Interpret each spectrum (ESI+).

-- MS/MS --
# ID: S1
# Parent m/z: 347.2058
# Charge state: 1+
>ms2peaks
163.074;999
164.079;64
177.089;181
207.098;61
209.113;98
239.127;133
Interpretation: [M+H]+ of C13H26N6O5; best candidate, uncertain: COCNc1nc(N(COC)COC)nc(N(COC)COC)n1. Likely class: Triazines. (p = 0.69). Observed at 2.4 min.
Chance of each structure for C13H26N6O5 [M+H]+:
- COCNc1nc(N(COC)COC)nc(N(COC)COC)n1, p=0.69
- other, p=0.31
Fragment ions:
- m/z 207.098 C7H15N2O5+
- m/z 209.113 C7H17N2O5+
- m/z 239.127 C11H17N3O3+•

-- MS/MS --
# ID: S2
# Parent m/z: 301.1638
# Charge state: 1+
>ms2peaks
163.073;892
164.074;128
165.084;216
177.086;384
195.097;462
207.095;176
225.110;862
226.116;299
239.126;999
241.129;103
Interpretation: Ion C11H21N6O4+, likely [M+H]+ of C11H20N6O4; structure open. (p = 0.88). Observed at 2.1 min.
Fragment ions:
- m/z 177.086 C6H13N2O4+
- m/z 195.097 C7H11N6O+

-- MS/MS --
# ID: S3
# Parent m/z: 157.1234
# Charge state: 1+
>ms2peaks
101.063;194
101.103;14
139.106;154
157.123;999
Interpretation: Tentative composition C9H17O2+. A better scan would help confirm this. Observed at 2.0 min.

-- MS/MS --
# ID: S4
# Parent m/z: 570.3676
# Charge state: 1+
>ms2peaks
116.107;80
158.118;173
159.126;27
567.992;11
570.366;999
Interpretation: Ion C30H52NO9+, likely [M+H]+ of C30H51NO9; structure open. Likely class: Organooxygen compounds. A better scan would help confirm this. (p = 0.89). Observed at 2.5 min.
Chance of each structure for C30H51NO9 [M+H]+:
- CCC1OC(=O)C(C)C(=O)C(C)C(OC2OC(C)CC(N(C)C)C2O)C(C)(OC)CC(C)C(=O)C(C)=CC1(C)O, p=0.12
- CCC1OC(=O)C(C)C(O)C(C)C(OC2OC(C)CC(N(C)C)C2O)C2(C)CC(C)C3(OC1(C)C=C3COC)O2, p=0.07
- CCC1OC(=O)CC(O)C(C)C(OC2OC(C)CC(N(C)C)C2O)C(C)CC(C)C(=O)C=CC2(C)OC2C1CO (in silico), p=0.04
- other, p=0.77
Fragment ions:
- m/z 116.107 C6H14NO+
- m/z 158.118 C8H16NO2+
- m/z 570.366 precursor

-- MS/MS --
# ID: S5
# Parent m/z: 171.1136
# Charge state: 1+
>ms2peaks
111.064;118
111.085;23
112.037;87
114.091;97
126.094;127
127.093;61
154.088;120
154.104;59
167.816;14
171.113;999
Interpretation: Composition C8H15N2O2+; not identified further. Observed at 1.4 min.

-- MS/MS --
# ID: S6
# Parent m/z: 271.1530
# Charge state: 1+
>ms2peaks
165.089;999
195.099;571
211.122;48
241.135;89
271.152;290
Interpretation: Formula candidates: C8H24N4O4P+ (score 0.24, explains 69%). Observed at 1.9 min.

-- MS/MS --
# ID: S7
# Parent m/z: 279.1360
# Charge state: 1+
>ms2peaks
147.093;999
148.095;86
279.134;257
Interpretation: Likely alpha-ribazole, Cc1cc2ncn(C3OC(CO)C(O)C3O)c2cc1C (C14H18N2O4, [M+H]+). Likely class: Nucleoside and nucleotide analogues. (p = 0.81). Observed at 1.6 min.
Chance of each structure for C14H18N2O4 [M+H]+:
- alpha-ribazole, Cc1cc2ncn(C3OC(CO)C(O)C3O)c2cc1C, p=0.81
- other, p=0.19
Fragment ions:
- m/z 147.093 C9H11N2+
- m/z 279.134 precursor

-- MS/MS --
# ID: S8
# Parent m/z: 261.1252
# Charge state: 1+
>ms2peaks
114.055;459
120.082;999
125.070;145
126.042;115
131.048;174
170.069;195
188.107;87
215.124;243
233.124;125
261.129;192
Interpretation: [M+H]+ of C14H16N2O3; best candidate, uncertain: cyclo(Phe-4-Hyp), O=C1C(Cc2ccccc2)N=C(O)C2CC(O)CN12. Likely class: Carboxylic acids and derivatives. (p = 0.56). Observed at 1.7 min.
Chance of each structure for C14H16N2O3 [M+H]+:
- cyclo(Phe-4-Hyp), O=C1C(Cc2ccccc2)N=C(O)C2CC(O)CN12, p=0.56
- cyclo(-L-Phe-D-6-Hyp), O=C1C(Cc2ccccc2)N=C(O)C2(O)CCCN12, p=0.06
- other, p=0.38
Fragment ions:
- m/z 114.055 C5H8NO2+
- m/z 120.082 C8H10N+
- m/z 125.070 C6H9N2O+
- m/z 126.042 C5H6N2O2+•
- m/z 131.048 C9H7O+
- m/z 170.069 C7H10N2O3+•
- m/z 188.107 C12H14NO+ loss of C2H3NO2

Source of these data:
Organism: Salinispora mooreana
Mass spectrometer: 6520 Quadrupole Time-of-Flight LC/MS
Sample: time: day 12; setting: isolation site: Red sea; strain: CNY_646; medium: A1 medium; extract: ethyl acetate
Project: Salinispora chemotyping project
MassIVE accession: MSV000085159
